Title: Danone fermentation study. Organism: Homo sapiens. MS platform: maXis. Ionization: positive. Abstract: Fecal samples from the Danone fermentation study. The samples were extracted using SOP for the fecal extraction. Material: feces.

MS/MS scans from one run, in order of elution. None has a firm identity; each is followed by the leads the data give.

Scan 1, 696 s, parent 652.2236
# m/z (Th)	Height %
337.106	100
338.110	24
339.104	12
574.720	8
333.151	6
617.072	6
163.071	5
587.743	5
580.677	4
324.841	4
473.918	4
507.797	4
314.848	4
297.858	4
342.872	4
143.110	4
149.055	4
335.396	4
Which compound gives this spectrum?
Ion formula probably C30H38NO15+.
Peak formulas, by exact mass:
- 337.106 C20H17O5+

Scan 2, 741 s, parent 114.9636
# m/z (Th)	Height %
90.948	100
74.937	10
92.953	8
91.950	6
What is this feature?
Reads as inorganic or metal-containing ion.

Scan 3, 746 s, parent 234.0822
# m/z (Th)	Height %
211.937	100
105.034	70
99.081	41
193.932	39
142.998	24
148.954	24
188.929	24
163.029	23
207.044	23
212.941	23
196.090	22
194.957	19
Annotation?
No annotation.
